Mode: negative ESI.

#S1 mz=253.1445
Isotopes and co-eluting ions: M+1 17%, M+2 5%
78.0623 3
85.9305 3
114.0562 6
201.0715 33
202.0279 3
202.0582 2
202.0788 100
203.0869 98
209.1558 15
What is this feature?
Neutral losses: CO2 to 209.1558. Elutes at 3.2 min. Energy setting: 40.

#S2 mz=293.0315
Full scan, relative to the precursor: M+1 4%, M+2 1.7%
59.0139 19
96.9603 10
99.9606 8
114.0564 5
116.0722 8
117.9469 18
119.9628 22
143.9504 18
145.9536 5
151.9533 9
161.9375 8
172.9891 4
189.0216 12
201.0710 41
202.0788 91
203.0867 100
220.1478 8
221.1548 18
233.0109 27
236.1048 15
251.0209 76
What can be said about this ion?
Neutral losses: C2H2O to 251.0209, C2H4O2 to 233.0109. Elutes at 3.1 min. Energy setting: 40.

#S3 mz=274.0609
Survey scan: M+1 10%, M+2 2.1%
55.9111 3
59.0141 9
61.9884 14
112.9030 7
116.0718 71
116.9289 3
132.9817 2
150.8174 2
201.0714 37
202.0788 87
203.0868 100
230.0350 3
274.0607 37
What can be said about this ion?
No confident match or formula. Elutes at 3.0 min. Energy setting: 40.

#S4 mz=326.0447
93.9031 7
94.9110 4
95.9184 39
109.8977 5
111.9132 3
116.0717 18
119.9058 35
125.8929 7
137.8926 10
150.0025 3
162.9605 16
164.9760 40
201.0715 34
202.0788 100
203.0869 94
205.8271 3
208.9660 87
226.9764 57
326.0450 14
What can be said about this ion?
Likely inorganic or metal-containing ion. Elutes at 3.0 min. Energy setting: 40.

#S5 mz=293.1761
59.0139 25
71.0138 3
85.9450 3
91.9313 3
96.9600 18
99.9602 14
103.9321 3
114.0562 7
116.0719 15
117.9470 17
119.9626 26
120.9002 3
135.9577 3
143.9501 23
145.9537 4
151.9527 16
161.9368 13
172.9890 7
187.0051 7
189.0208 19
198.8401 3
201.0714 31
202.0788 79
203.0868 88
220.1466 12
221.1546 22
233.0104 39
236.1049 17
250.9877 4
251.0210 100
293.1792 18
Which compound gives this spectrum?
Tentative composition C17H25O4-. Some main peaks are unassigned, so the spectrum may be mixed. The spectrum may be mixed. Elutes at 3.1 min. Energy setting: 40.

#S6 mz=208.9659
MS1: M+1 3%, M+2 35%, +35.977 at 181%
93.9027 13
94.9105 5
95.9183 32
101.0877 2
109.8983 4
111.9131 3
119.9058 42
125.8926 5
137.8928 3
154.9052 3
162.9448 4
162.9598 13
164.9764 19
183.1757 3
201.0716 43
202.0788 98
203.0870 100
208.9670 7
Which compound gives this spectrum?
Neutral losses: CO2 to 164.9764, CH2O2 to 162.9598. Elutes at 3.0 min. Energy setting: 40.

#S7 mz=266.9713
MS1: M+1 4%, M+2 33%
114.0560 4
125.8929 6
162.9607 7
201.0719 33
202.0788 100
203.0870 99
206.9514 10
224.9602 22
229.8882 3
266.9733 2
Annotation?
Neutral losses: C2H2O to 224.9602, C2H4O2 to 206.9514. Elutes at 3.2 min. Energy setting: 40.

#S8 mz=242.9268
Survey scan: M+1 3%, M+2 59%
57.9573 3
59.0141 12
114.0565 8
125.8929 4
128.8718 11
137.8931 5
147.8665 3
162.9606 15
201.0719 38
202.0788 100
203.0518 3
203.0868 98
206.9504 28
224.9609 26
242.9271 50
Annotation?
Neutral losses: HCl to 206.9504, HPO3 to 162.9606. Elutes at 3.2 min. Energy setting: 40.

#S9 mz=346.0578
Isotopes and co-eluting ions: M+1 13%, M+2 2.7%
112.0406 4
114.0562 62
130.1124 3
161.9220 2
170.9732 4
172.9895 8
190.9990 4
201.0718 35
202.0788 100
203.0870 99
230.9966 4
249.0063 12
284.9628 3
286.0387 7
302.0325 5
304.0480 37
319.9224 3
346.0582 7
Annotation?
Neutral losses: C2H2O to 304.0480. Formula candidates: C17H16NO3S2- 0.48. Elutes at 3.2 min. Energy setting: 40.

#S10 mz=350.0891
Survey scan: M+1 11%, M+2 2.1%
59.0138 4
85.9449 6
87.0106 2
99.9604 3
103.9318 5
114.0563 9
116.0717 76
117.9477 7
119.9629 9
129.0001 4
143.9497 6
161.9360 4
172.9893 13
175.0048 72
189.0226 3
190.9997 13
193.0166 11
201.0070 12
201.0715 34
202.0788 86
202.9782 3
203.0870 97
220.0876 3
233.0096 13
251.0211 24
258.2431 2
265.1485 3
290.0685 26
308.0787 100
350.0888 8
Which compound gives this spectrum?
Neutral losses: C2H2O to 308.0787, C2H4O2 to 290.0685. Formula candidates: C17H20NO3S2- 0.36. Elutes at 3.0 min. Energy setting: 40.

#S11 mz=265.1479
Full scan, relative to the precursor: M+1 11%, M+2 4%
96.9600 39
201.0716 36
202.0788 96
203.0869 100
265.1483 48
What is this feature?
Ion formula C12H25O4S-; adduct and structure open. Some main peaks are unassigned, so the spectrum may be mixed. Elutes at 3.1 min. Energy setting: 40.

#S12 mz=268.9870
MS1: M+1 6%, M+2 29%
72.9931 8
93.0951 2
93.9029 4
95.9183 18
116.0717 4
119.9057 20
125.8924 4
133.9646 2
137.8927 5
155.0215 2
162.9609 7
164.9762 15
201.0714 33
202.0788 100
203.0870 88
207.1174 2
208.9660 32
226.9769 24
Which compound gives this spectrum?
Neutral losses: C2H2O to 226.9769, C2H4O2 to 208.9660. Elutes at 3.0 min. Energy setting: 40.

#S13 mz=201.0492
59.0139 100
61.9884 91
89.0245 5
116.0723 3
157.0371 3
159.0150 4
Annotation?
Unknown. The spectrum may be mixed. Elutes at 3.0 min. Energy setting: 40.

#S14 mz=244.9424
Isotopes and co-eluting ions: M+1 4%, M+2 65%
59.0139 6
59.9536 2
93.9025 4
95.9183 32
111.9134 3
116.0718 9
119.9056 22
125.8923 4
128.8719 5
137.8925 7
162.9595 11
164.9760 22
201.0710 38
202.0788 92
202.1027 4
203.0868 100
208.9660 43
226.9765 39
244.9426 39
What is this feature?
Neutral losses: HCl to 208.9660, HPO3 to 164.9760. Elutes at 3.0 min. Energy setting: 40.

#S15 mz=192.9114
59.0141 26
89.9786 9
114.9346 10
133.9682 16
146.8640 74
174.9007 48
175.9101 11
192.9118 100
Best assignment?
Likely inorganic or metal-containing ion. The spectrum may be mixed. Elutes at 3.1 min. Energy setting: 40.

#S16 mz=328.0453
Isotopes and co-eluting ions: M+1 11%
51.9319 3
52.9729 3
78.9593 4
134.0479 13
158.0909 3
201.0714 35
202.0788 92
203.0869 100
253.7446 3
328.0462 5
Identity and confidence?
Formula candidates: C17H11FNO3S- 0.21. Elutes at 3.1 min. Energy setting: 50.

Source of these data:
Acquired on: Thermo Orbitrap Exploris 120
Run type: pooled QC
Sample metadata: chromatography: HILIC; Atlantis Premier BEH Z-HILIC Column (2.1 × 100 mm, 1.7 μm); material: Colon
Project: Metabolic Flux Analysis of Glycolysis and the Pentose Phosphate Pathway Using U-¹³C-Glucose Stable Isotope Tracing in WT type and TIGAR-knockout HIEC-6 cells
